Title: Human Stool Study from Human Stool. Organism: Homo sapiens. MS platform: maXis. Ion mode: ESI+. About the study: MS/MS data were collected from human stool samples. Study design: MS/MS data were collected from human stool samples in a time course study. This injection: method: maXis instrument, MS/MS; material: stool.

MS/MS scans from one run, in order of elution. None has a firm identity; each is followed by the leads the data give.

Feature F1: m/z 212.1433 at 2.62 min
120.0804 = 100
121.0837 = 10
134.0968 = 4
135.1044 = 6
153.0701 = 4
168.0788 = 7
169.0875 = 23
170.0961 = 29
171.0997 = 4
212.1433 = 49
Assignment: [M+H]+ of C15H17N; best candidate, uncertain: N-phenyl-4-propan-2-ylaniline, CC(C)c1ccc(Nc2ccccc2)cc1. Class: Benzene and substituted derivatives.
Ranked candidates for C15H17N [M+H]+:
- 0.67 N-phenyl-4-propan-2-ylaniline, CC(C)c1ccc(Nc2ccccc2)cc1
- 0.33 something else
Fragment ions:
- 212.1433 C15H18N+ precursor
- 170.0961 C12H12N+ loss of C3H6
- 153.0701 C12H9+ loss of C3H9N
- 134.0968 C9H12N+ loss of C6H6
- 120.0804 C8H10N+ loss of C7H8

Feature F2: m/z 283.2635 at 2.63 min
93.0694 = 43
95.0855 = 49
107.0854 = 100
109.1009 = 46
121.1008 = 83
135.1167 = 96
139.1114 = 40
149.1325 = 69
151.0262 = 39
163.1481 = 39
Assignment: Composition C18H35O2+; not identified further. This scan alone may not settle the call.
Fragment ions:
- 149.1325 C11H17+ loss of C7H18O2
- 139.1114 C9H15O+ loss of C9H20O
- 135.1167 C10H15+ loss of C8H20O2
- 121.1008 C9H13+ loss of C9H22O2
- 109.1009 C8H13+ loss of C10H22O2
- 107.0854 C8H11+ loss of C10H24O2
- 95.0855 C7H11+ loss of C11H24O2
- 93.0694 C7H9+ loss of C11H26O2

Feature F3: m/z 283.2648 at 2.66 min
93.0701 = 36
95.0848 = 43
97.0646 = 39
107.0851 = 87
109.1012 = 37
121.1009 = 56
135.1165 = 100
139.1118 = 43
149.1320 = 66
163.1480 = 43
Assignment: Composition C18H35O2+; not identified further. This scan alone may not settle the call.
Fragment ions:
- 149.1320 C11H17+ loss of C7H18O2
- 139.1118 C9H15O+ loss of C9H20O
- 135.1165 C10H15+ loss of C8H20O2
- 121.1009 C9H13+ loss of C9H22O2
- 109.1012 C8H13+ loss of C10H22O2
- 107.0851 C8H11+ loss of C10H24O2
- 97.0646 C6H9O+ loss of C12H26O
- 95.0848 C7H11+ loss of C11H24O2
- 93.0701 C7H9+ loss of C11H26O2

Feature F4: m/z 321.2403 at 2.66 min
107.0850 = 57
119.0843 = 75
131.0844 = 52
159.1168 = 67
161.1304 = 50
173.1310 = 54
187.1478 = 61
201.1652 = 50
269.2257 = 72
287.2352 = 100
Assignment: Best ion formula, uncertain: C18H34NaO3+. This ion alone may not settle the call.
Fragment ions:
- 201.1652 C15H21+ loss of C3H13NaO3
- 159.1168 C12H15+ loss of C6H19NaO3

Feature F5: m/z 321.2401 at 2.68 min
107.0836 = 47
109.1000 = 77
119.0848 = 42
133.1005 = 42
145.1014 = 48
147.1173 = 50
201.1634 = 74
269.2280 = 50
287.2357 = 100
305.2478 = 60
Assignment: Best ion formula, uncertain: C18H34NaO3+.
Fragment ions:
- 147.1173 C11H15+ loss of C7H19NaO3
- 145.1014 C11H13+ loss of C7H21NaO3

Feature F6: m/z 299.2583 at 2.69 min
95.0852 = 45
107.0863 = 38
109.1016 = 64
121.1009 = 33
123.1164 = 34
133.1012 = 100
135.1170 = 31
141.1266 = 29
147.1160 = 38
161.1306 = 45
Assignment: [M+H]+ of C18H34O3; best candidate, uncertain: 10-Oxooctadecanoic acid, CCCCCCCCC(=O)CCCCCCCCC(=O)O.
Ranked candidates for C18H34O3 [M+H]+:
- 0.57 10-Oxooctadecanoic acid, CCCCCCCCC(=O)CCCCCCCCC(=O)O
- 0.04 FA 18:1+1O, CCCCCCCCC1OC1CCCCCCCC(=O)O
- 0.39 something else
Fragment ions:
- 161.1306 C12H17+ loss of C6H18O3
- 147.1160 C11H15+ loss of C7H20O3
- 141.1266 C9H17O+ loss of C9H18O2
- 135.1170 C10H15+ loss of C8H20O3
- 133.1012 C10H13+ loss of C8H22O3
- 123.1164 C9H15+ loss of C9H20O3
- 121.1009 C9H13+ loss of C9H22O3
- 109.1016 C8H13+ loss of C10H22O3
- 107.0863 C8H11+ loss of C10H24O3
- 95.0852 C7H11+

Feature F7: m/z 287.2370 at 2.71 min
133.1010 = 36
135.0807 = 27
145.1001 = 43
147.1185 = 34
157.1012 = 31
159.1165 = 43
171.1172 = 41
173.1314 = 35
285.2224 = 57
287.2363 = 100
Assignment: Composition C20H31O+; not identified further.
Fragment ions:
- 287.2363 C20H31O+ precursor
- 173.1314 C13H17+ loss of C7H14O
- 171.1172 C13H15+ loss of C7H16O
- 159.1165 C12H15+ loss of C8H16O
- 157.1012 C12H13+ loss of C8H18O
- 147.1185 C11H15+ loss of C9H16O
- 145.1001 C11H13+ loss of C9H18O
- 135.0807 C9H11O+ loss of C11H20
- 133.1010 C10H13+ loss of C10H18O

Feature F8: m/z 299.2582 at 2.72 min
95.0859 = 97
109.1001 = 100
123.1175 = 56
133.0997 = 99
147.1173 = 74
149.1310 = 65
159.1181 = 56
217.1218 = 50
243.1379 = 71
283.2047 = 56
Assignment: Best ion formula, uncertain: C18H35O3+.
Fragment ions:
- 159.1181 C12H15+ loss of C6H20O3
- 149.1310 C11H17+ loss of C7H18O3
- 147.1173 C11H15+ loss of C7H20O3
- 133.0997 C10H13+ loss of C8H22O3
- 123.1175 C9H15+ loss of C9H20O3
- 109.1001 C8H13+ loss of C10H22O3
- 95.0859 C7H11+

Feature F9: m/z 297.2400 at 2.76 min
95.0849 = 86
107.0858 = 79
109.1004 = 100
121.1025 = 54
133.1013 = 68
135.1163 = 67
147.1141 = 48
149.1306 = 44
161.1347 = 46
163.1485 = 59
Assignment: Best ion formula, uncertain: C18H33O3+.
Fragment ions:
- 163.1485 C12H19+ loss of C6H14O3
- 149.1306 C11H17+ loss of C7H16O3
- 135.1163 C10H15+ loss of C8H18O3
- 133.1013 C10H13+ loss of C8H20O3
- 121.1025 C9H13+ loss of C9H20O3
- 109.1004 C8H13+ loss of C10H20O3
- 107.0858 C8H11+ loss of C10H22O3
- 95.0849 C7H11+

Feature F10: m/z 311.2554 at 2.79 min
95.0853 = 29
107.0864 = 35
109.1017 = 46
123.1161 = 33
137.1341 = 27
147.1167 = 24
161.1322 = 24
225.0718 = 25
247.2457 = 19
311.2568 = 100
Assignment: Low-mass fragments fit 137.1341 C10H17+, 107.0864 C8H11+. Candidate ion formulas, none certain: C19H35O3+ 0.17. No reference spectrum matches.

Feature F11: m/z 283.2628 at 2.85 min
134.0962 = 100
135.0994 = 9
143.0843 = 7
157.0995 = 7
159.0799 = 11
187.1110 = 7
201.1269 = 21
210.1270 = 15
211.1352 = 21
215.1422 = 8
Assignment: Best ion formula, uncertain: C18H35O2+. This scan alone may not settle the call. Some main peaks are unassigned, so the spectrum may be mixed.

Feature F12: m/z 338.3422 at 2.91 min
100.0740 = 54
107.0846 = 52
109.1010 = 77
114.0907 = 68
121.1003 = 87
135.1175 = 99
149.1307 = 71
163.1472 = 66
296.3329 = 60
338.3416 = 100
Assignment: Ion C22H44NO+, likely [M+H]+ of C22H43NO; structure open. Class: Fatty Acyls.
Fragment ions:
- 338.3416 C22H44NO+ precursor
- 296.3329 C20H42N+ loss of C2H2O
- 163.1472 C12H19+ loss of C10H25NO
- 149.1307 C11H17+ loss of C11H27NO
- 135.1175 C10H15+
- 121.1003 C9H13+
- 114.0907 C6H12NO+
- 109.1010 C8H13+
- 107.0846 C8H11+
- 100.0740 C5H10NO+

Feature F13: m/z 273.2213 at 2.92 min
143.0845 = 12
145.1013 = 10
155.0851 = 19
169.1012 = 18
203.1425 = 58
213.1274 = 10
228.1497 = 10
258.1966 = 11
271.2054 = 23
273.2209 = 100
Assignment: Ion C19H29O+, likely [M+H]+ of C19H28O; structure open.
Fragment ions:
- 273.2209 C19H29O+ precursor
- 203.1425 C14H19O+ loss of C5H10
- 145.1013 C11H13+ loss of C8H16O
- 143.0845 C11H11+ loss of C8H18O

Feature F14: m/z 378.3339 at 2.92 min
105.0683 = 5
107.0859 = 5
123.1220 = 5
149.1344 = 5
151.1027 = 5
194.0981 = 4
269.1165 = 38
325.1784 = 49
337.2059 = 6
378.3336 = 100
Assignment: Low-mass fragments fit 149.1344 C11H17+. Formula: undetermined. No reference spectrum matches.

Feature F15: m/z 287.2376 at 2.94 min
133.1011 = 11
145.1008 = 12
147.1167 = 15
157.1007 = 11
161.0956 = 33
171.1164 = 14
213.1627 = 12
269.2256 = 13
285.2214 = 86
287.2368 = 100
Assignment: Composition C20H31O+; not identified further.
Fragment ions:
- 287.2368 C20H31O+ precursor
- 269.2256 C20H29+ loss of H2O
- 213.1627 C16H21+ loss of C4H10O
- 171.1164 C13H15+ loss of C7H16O
- 161.0956 C11H13O+ loss of C9H18
- 157.1007 C12H13+ loss of C8H18O
- 147.1167 C11H15+ loss of C9H16O
- 145.1008 C11H13+ loss of C9H18O
- 133.1011 C10H13+ loss of C10H18O

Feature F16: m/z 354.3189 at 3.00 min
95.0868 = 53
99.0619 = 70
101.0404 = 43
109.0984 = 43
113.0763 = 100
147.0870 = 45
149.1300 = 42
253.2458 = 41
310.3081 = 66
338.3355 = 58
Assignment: Low-mass fragments fit 95.0868 C7H11+. Formula: undetermined. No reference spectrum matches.

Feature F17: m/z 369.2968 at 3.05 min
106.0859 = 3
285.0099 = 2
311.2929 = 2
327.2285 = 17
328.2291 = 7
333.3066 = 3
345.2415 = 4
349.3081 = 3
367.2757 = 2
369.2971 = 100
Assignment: Low-mass fragments fit 106.0859 C4H12NO2+. Formula: undetermined. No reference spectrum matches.

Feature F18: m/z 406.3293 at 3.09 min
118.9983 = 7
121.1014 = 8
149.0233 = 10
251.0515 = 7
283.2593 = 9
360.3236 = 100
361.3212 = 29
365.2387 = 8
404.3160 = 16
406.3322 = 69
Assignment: Best ion formula, uncertain: C25H44NO3+.
Fragment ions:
- 406.3322 C25H44NO3+ precursor
- 360.3236 C24H42NO+ loss of CH2O2
- 149.0233 C8H5O3+
- 121.1014 C9H13+

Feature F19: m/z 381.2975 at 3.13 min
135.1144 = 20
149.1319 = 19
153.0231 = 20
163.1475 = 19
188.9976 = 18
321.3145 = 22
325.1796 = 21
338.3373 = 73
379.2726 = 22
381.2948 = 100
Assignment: Formula: undetermined. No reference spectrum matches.

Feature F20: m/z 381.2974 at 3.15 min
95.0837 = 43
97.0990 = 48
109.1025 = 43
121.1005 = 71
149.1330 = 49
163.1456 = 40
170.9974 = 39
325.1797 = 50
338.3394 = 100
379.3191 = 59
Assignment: Low-mass fragments fit 149.1330 C11H17+, 109.1025 C8H13+. Formula: undetermined. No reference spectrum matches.

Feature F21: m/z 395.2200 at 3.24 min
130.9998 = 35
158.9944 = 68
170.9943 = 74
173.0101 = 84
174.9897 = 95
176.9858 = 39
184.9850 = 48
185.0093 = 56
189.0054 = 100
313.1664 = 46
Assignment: Reads as metal adduct ion. This scan alone may not settle the call.

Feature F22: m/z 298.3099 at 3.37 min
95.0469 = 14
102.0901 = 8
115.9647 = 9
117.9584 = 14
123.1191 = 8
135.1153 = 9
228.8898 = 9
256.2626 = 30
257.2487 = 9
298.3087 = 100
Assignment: Best ion formula, uncertain: C19H40NO+.

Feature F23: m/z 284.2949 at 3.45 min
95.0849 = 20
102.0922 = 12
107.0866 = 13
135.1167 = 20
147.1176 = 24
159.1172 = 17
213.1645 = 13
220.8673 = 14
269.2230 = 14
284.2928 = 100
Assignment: Best ion formula, uncertain: C18H38NO+.

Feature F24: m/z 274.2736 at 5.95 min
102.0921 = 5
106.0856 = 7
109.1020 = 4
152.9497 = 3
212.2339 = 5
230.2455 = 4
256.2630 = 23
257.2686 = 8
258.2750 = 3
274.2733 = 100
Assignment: Best ion formula, uncertain: C16H36NO2+.
Ranked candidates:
- 0.21 Palmitic acid, CCCCCCCCCCCCCCCC(=O)O as [M+NH4]+
- 0.04 Lauryldiethanolamine, CCCCCCCCCCCCN(CCO)CCO as [M+H]+
- 0.75 something else
Fragment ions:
- 274.2733 C16H36NO2+ precursor
- 256.2630 C16H34NO+ loss of H2O
- 230.2455 C14H32NO+ loss of C2H4O
- 109.1020 C8H13+ loss of C8H23NO2
- 106.0856 C4H12NO2+ loss of C12H24
- 102.0921 C5H12NO+ loss of C11H24O

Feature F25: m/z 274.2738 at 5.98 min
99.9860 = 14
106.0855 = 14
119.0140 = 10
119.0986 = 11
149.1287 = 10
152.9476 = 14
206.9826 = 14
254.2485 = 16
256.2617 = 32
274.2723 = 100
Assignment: Best ion formula, uncertain: C16H36NO2+.

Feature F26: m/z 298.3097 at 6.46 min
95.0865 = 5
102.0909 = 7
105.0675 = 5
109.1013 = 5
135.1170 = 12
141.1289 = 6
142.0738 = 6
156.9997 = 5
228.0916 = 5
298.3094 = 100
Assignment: Best ion formula, uncertain: C19H40NO+.

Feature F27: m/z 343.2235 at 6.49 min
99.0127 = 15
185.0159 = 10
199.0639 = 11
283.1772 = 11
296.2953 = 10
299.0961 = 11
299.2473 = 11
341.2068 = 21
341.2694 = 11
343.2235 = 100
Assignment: Best ion formula, uncertain: C22H31O3+. This spectrum alone may not be enough to confirm it. Some main peaks are unassigned, so the spectrum may be mixed.

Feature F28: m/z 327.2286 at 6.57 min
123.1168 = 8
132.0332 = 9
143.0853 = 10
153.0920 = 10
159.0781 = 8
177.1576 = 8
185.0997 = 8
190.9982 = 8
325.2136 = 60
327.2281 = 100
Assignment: Candidate ion formulas, none certain: C17H31N2O4+ 0.17. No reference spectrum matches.

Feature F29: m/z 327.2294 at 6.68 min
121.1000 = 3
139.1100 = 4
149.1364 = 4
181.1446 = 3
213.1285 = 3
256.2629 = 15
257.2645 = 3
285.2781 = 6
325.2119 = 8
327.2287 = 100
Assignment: Composition C20H32NaO2+; not identified further. This ion alone may not settle the call.

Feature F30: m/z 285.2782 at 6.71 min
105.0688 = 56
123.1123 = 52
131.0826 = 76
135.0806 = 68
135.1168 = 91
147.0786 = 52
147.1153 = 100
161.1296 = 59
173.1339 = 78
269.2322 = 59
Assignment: Best ion formula, uncertain: C18H37O2+. This scan alone may not settle the call. Some main peaks are unassigned, so the spectrum may be mixed.

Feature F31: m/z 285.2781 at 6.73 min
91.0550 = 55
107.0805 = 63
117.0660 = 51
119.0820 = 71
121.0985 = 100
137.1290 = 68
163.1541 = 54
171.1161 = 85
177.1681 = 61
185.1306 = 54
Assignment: Best ion formula, uncertain: C18H37O2+. This scan alone may not settle the call. Some main peaks are unassigned, so the spectrum may be mixed.

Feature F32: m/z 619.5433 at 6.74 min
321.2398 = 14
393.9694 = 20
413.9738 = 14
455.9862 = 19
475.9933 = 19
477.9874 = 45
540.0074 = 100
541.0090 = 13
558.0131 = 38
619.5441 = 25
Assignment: Reads as inorganic or metal-containing ion.

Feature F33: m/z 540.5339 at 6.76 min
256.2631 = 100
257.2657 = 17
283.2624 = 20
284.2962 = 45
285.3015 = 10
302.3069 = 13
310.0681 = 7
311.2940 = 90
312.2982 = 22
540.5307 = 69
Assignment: Best ion formula, uncertain: C34H70NO3+.
Fragment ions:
- 540.5307 C34H70NO3+ precursor
- 311.2940 C20H39O2+
- 302.3069 C18H40NO2+
- 284.2962 C18H38NO+
- 283.2624 C18H35O2+
- 256.2631 C16H34NO+

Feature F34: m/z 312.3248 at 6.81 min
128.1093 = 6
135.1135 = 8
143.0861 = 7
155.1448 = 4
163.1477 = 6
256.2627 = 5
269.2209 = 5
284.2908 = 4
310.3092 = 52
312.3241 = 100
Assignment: Low-mass fragments fit 155.1448 C10H19O+. Candidate ion formulas, none certain: C20H42NO+ 0.47. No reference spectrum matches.
